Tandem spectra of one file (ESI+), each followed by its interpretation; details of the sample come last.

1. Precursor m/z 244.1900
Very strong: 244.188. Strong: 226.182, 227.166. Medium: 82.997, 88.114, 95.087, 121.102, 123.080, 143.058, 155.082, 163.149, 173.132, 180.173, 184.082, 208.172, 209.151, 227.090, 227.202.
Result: Unassigned. Elutes at 143 s.

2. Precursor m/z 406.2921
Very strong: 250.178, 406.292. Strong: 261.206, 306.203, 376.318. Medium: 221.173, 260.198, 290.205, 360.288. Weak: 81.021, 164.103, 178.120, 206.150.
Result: Tentative composition C22H41NNaO4+. Confidence 0.62. Elutes at 146 s.
Peak formulas, by exact mass: 164.103 C8H15NNaO+; 178.120 C9H17NNaO+; 206.150 C11H21NNaO+; 260.198 C15H27NNaO+; 261.206 C14H29O4+; 306.203 C16H29NNaO3+; 360.288 C21H39NNaO2+ (loss of CH2O2); 406.292 precursor

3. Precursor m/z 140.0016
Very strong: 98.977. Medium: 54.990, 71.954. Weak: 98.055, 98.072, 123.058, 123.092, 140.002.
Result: Likely inorganic or metal-containing ion. Confidence 0.80. Elutes at 145 s.

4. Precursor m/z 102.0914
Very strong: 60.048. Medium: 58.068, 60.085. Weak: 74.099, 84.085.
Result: Tentative composition C5H12NO+. Much of the strong signal is not assigned to this ion. Elutes at 142 s.

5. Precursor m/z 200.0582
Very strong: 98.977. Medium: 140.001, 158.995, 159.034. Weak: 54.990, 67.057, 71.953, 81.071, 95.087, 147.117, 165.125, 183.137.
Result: Reads as calcium adduct ion (CaC7H14NO3+). Confidence 0.58. Elutes at 142 s.

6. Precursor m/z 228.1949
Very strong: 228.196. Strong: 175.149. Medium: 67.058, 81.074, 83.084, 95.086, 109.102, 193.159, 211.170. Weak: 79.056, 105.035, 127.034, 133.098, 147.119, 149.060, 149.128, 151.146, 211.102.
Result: Composition C13H26NO2+; not identified further. A better scan would help confirm this. Elutes at 142 s.

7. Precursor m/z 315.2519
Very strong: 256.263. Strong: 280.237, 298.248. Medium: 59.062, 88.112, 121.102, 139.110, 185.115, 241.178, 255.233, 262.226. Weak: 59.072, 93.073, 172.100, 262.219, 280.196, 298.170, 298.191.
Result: C18H35O4+; most likely C18H34O4 as [M+H]+. No structure assigned. Elutes at 143 s.

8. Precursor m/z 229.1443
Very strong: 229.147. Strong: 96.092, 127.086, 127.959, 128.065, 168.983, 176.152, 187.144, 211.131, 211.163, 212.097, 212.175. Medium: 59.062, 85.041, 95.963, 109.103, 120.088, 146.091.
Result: Not annotated. Elutes at 145 s.

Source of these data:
Organism: Homo sapiens
Sample: material: cultured cells; genotype: scrambled shRNA control; strain: GSC 8-11
Title: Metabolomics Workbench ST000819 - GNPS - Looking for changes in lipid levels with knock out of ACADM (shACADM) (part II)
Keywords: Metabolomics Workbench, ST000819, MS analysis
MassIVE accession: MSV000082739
